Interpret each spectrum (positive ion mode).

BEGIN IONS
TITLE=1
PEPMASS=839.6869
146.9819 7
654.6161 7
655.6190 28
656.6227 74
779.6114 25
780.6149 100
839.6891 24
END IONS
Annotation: Best ion formula, uncertain: C47H95N2NaO6P+. The selected precursor is its M+2 isotope peak. Elutes at 24.3 min.

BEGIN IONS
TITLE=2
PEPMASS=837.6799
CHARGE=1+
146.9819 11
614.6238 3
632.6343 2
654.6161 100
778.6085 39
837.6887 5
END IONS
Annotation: Probably SM 42:1;O2, C47H95N2O6P, as [M+Na]+. Confidence 0.83. Elutes at 24.8 min.
Peak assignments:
837.6887: C47H95N2NaO6P+ (precursor)
778.6085: C44H86NNaO6P+
146.9819: C2H5NaO4P+

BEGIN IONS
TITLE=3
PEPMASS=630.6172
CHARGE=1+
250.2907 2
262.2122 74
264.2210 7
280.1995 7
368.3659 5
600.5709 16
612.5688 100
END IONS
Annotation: Reads as inorganic or metal-containing ion. Confidence 0.80. Elutes at 24.6 min.

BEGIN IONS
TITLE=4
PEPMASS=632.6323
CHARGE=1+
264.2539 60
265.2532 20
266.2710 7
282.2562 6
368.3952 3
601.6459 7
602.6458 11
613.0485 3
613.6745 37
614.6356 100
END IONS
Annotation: Ion formula C42H82NO2+; adduct and structure open. A better scan would help confirm this. Much of the strong signal is not assigned to this ion. Elutes at 24.5 min.

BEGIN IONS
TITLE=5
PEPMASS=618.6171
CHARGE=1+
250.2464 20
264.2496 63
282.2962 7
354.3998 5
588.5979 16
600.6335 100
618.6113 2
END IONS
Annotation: Ion formula C41H80NO2+; adduct and structure open. A better scan would help confirm this. Much of the strong signal is not assigned to this ion. Elutes at 25.0 min.

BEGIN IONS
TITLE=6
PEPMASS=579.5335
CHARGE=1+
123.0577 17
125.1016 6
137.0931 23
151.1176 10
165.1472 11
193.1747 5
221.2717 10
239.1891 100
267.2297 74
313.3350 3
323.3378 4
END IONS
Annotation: Ion formula C37H71O4+; adduct and structure open. A better scan would help confirm this. Elutes at 24.2 min.

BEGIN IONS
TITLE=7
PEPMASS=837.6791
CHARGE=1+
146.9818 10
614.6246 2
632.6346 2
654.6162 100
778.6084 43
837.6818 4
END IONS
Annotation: Probably SM 42:1;O2, C47H95N2O6P, as [M+Na]+. Confidence 0.83. Elutes at 24.3 min.
Peak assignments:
837.6818: C47H95N2NaO6P+ (precursor)
778.6084: C44H86NNaO6P+
146.9818: C2H5NaO4P+

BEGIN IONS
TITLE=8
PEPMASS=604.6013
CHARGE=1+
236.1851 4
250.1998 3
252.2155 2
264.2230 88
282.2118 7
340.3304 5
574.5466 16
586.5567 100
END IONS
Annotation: Best ion formula, uncertain: C40H78NO2+. A better scan would help confirm this. Much of the strong signal is not assigned to this ion. Elutes at 24.5 min.

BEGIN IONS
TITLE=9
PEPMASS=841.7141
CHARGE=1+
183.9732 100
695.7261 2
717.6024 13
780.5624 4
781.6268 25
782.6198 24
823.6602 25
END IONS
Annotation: Best ion formula, uncertain: C49H98N2O6P+. A better scan would help confirm this. Much of the strong signal is not assigned to this ion. Elutes at 24.2 min.

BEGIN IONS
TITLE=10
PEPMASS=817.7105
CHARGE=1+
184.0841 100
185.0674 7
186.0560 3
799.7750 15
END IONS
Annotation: Probably SM 42:0;O2, C47H97N2O6P, as [M+H]+. A better scan would help confirm this. Confidence 0.77. Elutes at 24.6 min.
Peak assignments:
184.0841: C8H12N2O3+•

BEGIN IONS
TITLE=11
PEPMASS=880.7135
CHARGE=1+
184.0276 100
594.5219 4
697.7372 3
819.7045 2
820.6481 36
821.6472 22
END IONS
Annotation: Best ion formula, uncertain: C52H99NO7P+. Confidence 0.61. Elutes at 24.9 min.
Peak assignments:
184.0276: C8H9O3P+•

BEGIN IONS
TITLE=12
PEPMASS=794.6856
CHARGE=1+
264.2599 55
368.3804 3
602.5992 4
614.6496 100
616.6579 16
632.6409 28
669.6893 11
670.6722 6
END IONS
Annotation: Best ion formula, uncertain: C48H92NO7+. Elutes at 24.6 min.

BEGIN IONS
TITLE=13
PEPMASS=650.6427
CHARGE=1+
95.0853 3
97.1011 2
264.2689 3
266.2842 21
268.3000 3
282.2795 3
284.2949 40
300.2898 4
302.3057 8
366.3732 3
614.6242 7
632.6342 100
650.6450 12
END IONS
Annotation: Tentatively the lipid Cer 42:1;O2 (C42H83NO3, [M+H]+). Confidence 0.67. Elutes at 24.8 min.
Peak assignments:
650.6450: C42H84NO3+ (precursor)
632.6342: C42H82NO2+
614.6242: C42H80NO+
302.3057: C18H40NO2+
300.2898: C18H38NO2+
284.2949: C18H38NO+
266.2842: C18H36N+

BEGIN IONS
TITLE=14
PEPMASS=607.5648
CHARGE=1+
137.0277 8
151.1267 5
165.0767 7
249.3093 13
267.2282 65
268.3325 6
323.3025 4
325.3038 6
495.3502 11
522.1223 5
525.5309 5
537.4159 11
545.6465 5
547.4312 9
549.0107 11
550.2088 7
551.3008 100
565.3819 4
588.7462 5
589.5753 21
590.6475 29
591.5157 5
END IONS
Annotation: Ion formula C39H75O4+; adduct and structure open. A better scan would help confirm this. Elutes at 25.2 min.

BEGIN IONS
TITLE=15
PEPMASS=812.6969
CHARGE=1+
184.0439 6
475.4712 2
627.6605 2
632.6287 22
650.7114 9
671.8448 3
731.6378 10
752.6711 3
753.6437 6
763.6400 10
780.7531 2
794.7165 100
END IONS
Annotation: Best ion formula, uncertain: C48H94NO8+. A better scan would help confirm this. Much of the strong signal is not assigned to this ion. Elutes at 24.6 min.

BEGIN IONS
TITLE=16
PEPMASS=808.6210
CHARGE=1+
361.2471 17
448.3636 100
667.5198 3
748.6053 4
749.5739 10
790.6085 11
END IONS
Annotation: Ion formula C47H87NO7P+; adduct and structure open. A better scan would help confirm this. Elutes at 24.1 min.

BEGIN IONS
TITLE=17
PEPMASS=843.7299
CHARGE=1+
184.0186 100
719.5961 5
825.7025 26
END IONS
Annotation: Best ion formula, uncertain: C49H100N2O6P+. Elutes at 25.2 min.

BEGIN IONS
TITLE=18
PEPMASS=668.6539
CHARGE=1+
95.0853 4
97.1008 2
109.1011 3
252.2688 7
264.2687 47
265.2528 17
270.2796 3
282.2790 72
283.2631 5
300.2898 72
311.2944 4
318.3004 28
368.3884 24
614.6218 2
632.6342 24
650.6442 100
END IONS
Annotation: Probably Cer 42:0;O3, C42H85NO4, as [M+H]+. Confidence 0.74. Elutes at 24.8 min.
Peak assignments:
650.6442: C42H84NO3+
632.6342: C42H82NO2+
368.3884: C24H50NO+
318.3004: C18H40NO3+
300.2898: C18H38NO2+
283.2631: C18H35O2+
282.2790: C18H36NO+
265.2528: C18H33O+
264.2687: C18H34N+
252.2688: C17H34N+

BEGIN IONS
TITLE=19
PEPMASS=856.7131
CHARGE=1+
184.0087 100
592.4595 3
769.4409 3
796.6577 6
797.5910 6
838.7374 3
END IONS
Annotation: Best ion formula, uncertain: C50H99NO7P+. A better scan would help confirm this. Elutes at 24.9 min.

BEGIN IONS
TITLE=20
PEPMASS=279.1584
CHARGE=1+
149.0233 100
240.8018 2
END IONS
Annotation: C16H23O4+; most likely C16H22O4 as [M+H]+. No structure assigned. Class: Benzene and substituted derivatives. Confidence 0.79. Elutes at 25.0 min.
Peak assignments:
149.0233: C8H5O3+
Candidates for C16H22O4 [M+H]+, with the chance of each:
0.29 Diisobutyl phthalate, CC(C)COC(=O)c1ccccc1C(=O)OCC(C)C
0.07 Dibutyl phthalate, CCCCOC(=O)c1ccccc1C(=O)OCCCC
0.06 Octyl hydrogen phthalate, CCCCCCCCOC(=O)c1ccccc1C(=O)O
0.05 MEHP, CCCCC(CC)COC(=O)c1ccccc1C(=O)O
0.53 not listed

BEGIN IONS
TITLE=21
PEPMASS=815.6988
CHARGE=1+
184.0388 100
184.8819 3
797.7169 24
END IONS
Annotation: Best ion formula, uncertain: C47H96N2O6P+. Elutes at 25.1 min.

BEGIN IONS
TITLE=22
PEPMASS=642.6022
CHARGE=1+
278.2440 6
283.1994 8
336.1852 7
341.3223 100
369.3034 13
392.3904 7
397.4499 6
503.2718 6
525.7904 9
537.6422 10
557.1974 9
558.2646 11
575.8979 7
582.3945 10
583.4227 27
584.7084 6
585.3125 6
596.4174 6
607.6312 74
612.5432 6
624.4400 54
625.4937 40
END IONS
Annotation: Best ion formula, uncertain: C39H80NO5+. Elutes at 25.1 min.

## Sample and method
Organism or sample type: Homo sapiens
MS platform: LTQ Velos ETD
Clinical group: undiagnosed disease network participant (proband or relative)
Material: blood plasma
Method: LC-MS/MS lipidomics positive mode
Dataset: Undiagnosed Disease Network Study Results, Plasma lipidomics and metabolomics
